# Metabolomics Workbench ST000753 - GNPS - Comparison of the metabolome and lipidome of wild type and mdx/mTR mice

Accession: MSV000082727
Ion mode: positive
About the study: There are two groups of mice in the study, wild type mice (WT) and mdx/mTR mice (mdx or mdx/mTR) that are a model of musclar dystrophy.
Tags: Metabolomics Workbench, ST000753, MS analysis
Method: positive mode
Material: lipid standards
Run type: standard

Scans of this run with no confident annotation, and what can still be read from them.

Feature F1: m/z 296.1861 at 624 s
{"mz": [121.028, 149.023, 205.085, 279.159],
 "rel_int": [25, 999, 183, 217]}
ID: Likely Dibutyl phthalate, CCCCOC(=O)c1ccccc1C(=O)OCCCC or a close isomer (C16H22O4, [M+NH4]+).
Ranked candidates for C16H22O4 [M+NH4]+: Dibutyl phthalate, CCCCOC(=O)c1ccccc1C(=O)OCCCC 45% | Diisobutyl phthalate, CC(C)COC(=O)c1ccccc1C(=O)OCC(C)C 3% | none of these 52%
Annotated peaks: 279.159 C16H23O4+ loss of NH3 | 149.023 C8H5O3+

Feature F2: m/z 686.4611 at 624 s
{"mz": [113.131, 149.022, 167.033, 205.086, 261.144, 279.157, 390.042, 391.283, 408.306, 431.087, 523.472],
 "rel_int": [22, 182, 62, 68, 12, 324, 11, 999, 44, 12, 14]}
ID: Tentative formulas, best first: C40H64NO8+, score 0.18.

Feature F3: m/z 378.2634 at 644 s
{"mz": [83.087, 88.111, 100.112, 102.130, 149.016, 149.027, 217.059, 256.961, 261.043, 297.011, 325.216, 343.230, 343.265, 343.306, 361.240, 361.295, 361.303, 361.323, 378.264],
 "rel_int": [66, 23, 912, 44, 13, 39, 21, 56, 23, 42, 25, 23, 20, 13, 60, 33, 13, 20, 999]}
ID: Low-mass fragments fit 100.112 C6H14N+. Tentative formulas, best first: C22H36NO4+, score 0.48.

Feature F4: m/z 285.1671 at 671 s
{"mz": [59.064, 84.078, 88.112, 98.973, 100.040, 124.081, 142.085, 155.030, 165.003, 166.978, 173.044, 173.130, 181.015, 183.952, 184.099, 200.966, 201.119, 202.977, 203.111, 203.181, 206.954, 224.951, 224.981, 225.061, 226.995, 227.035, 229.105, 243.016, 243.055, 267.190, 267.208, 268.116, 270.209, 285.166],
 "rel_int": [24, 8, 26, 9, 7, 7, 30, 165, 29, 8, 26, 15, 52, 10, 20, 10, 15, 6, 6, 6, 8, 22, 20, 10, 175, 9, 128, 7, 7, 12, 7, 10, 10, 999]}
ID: Precursor loses C4H8 to 229.105. Low-mass fragments fit 88.112 C5H14N+.

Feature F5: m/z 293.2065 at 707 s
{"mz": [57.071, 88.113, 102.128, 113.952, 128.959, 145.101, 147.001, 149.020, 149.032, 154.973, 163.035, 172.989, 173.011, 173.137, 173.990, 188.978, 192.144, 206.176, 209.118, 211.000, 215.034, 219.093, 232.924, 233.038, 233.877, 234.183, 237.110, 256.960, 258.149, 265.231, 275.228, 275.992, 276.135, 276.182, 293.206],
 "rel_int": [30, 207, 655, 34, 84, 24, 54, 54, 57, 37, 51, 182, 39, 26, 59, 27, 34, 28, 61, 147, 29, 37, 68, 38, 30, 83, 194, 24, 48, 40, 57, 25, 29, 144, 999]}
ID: Low-mass fragments fit 102.128 C6H16N+, 88.113 C5H14N+. Tentative formulas, best first: C13H29N2O5+, score 0.47; C17H29N2S+, score 0.09.

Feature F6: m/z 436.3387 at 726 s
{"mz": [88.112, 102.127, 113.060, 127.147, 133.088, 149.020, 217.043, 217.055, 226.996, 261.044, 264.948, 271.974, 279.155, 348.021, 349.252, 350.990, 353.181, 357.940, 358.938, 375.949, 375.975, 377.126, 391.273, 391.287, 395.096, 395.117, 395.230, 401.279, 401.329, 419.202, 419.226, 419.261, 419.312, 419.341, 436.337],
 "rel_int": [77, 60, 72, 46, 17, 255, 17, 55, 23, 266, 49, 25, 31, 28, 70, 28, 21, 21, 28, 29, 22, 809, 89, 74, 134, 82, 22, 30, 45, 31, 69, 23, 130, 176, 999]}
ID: Precursor loses NH3 to 419.312. Low-mass fragments fit 127.147 C9H19+, 102.127 C6H16N+, 88.112 C5H14N+.

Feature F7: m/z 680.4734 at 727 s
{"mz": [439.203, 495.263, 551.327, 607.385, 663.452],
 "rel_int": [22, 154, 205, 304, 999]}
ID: Likely Tris(2,4-di-tert-butylphenyl)phosphate, CC(C)(C)c1ccc(OP(=O)(Oc2ccc(C(C)(C)C)cc2C(C)(C)C)Oc2ccc(C(C)(C)C)cc2C(C)(C)C)c(C(C)(C)C)c1 or a close isomer (C42H63O4P, [M+NH4]+). Class: Organic phosphoric acids and derivatives.
Ranked candidates for C42H63O4P [M+NH4]+: Tris(2,4-di-tert-butylphenyl)phosphate, CC(C)(C)c1ccc(OP(=O)(Oc2ccc(C(C)(C)C)cc2C(C)(C)C)Oc2ccc(C(C)(C)C)cc2C(C)(C)C)c(C(C)(C)C)c1 36% | tris(3,5-ditert-butylphenyl) phosphate, CC(C)(C)c1cc(OP(=O)(Oc2cc(C(C)(C)C)cc(C(C)(C)C)c2)Oc2cc(C(C)(C)C)cc(C(C)(C)C)c2)cc(C(C)(C)C)c1 4% | none of these 60%
Annotated peaks: 663.452 C42H64O4P+ loss of NH3 | 607.385 C38H56O4P+ loss of C4H11N | 551.327 C34H48O4P+ | 495.263 C30H40O4P+

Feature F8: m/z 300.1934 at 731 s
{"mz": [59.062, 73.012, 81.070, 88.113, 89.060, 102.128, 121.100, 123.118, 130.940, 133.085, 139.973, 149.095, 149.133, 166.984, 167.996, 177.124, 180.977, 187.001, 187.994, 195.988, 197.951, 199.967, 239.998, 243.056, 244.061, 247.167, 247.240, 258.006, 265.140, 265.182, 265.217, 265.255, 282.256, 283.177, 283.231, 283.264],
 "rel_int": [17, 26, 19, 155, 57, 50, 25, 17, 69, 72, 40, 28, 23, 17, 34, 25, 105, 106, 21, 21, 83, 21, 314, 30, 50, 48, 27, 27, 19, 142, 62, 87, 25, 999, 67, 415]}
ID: Low-mass fragments fit 89.060 C4H9O2+, 88.113 C5H14N+.
